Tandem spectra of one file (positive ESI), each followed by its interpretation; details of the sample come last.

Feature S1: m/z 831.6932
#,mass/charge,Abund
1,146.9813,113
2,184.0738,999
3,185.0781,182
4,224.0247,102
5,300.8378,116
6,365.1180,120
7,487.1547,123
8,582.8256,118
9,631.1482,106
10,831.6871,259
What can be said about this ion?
Tentatively the lipid SM 42:0;O4 (C47H97N2O8P, [M+H-H2O]+). A better scan would help confirm this. It comes off at 6.1 min.
Fragment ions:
- 224.0247 = C10H9O4P+•
- 831.6871 = C47H96N2O7P+ (precursor)

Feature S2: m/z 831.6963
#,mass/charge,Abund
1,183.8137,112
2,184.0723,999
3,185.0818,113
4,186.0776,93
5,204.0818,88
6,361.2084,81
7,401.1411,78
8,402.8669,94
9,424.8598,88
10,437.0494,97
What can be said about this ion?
Ion formula probably C47H96N2O7P+. It comes off at 6.2 min.
Fragment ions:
- 185.0818 = C9H13O4+
- 204.0818 = C15H10N+

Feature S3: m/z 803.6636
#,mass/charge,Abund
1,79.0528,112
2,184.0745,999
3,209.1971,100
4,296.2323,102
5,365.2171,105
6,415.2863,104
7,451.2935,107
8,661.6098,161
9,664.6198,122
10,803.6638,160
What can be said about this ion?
Tentatively the lipid SM 40:0;O4 (C45H93N2O8P, [M+H-H2O]+). It comes off at 6.7 min.
Fragment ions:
- 451.2935 = C21H44N2O6P+
- 803.6638 = C45H92N2O7P+ (precursor)

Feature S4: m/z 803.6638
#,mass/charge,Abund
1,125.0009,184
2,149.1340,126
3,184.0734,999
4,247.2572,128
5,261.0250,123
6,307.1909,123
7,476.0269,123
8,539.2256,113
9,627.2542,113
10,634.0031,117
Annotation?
Probably SM 40:0;O4, C45H93N2O8P, as [M+H-H2O]+. It comes off at 6.7 min.
Fragment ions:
- 125.0009 = C2H6O4P+
- 307.1909 = C18H27O4+

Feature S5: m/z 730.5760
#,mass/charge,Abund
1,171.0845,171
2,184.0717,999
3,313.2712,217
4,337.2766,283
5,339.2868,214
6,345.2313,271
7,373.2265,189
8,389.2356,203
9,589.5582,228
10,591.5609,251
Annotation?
Ion formula probably C41H81NO7P+. It comes off at 7.8 min.

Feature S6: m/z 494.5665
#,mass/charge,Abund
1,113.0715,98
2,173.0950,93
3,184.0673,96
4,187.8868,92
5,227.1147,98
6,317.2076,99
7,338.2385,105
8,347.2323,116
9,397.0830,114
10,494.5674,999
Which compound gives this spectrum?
Ion formula probably C34H72N+. A better scan would help confirm this. It comes off at 7.9 min.

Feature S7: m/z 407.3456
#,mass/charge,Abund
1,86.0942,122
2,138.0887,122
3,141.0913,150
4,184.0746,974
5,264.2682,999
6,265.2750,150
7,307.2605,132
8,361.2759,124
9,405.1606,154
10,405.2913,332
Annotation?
Fragments with one fitting formula: 141.0913 C8H13O2+. No confident formula. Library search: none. It comes off at 8.0 min.

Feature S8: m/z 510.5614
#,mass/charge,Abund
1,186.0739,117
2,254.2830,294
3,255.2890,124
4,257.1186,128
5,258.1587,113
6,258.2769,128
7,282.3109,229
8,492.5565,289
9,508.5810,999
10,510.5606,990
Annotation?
Ion formula probably C34H72NO+. A better scan would help confirm this. Much of the strong signal is not assigned to this ion. It comes off at 9.0 min.

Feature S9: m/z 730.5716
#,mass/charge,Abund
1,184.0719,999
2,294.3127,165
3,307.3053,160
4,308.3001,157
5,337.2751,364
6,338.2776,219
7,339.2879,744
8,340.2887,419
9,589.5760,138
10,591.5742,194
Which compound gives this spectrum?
Ion formula C41H81NO7P+; adduct and structure open. A better scan would help confirm this. It comes off at 9.0 min.

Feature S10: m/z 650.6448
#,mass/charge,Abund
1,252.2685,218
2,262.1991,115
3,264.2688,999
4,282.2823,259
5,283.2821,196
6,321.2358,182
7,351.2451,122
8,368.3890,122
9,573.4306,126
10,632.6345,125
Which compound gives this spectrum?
C42H84NO3+; most likely C42H83NO3 as [M+H]+. No structure assigned. Class: Sphingolipids. It comes off at 9.3 min.
Fragment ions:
- 252.2685 = C17H34N+
- 368.3890 = C24H50NO+
- 632.6345 = C42H82NO2+ (loss of H2O)

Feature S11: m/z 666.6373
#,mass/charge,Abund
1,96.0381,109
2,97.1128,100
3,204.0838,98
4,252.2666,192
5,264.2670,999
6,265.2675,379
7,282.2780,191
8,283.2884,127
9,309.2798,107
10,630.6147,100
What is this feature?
Ion formula probably C42H84NO4+. It comes off at 9.4 min.

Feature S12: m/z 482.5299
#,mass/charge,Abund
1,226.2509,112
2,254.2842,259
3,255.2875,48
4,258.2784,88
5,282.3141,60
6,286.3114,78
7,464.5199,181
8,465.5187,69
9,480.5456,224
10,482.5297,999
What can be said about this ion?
Ion formula probably C32H68NO+. This spectrum alone may not be enough to confirm it. It comes off at 9.5 min.

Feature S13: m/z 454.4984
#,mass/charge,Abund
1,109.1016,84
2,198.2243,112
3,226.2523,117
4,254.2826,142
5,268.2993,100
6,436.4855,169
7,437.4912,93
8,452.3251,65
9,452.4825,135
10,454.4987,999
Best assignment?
Ion formula probably C30H64NO+. It comes off at 10.4 min.

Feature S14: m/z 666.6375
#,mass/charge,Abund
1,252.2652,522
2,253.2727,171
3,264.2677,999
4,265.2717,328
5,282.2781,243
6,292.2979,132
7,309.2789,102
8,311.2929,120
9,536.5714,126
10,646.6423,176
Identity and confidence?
Probably Cer 42:1;O3, C42H83NO4, as [M+H]+. It comes off at 10.6 min.

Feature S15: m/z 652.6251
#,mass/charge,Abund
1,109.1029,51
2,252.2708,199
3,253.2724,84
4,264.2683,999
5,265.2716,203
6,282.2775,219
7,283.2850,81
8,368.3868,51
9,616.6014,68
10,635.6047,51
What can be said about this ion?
C41H82NO4+; most likely C41H81NO4 as [M+H]+. No structure assigned. A better scan would help confirm this. It comes off at 10.7 min.
Fragment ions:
- 616.6014 = C41H78NO2+ (loss of 2 H2O)

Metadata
Mass spectrometer: maXis
Run type: blank
Study: CF Sputum vs. Food
Keywords: sputum
MassIVE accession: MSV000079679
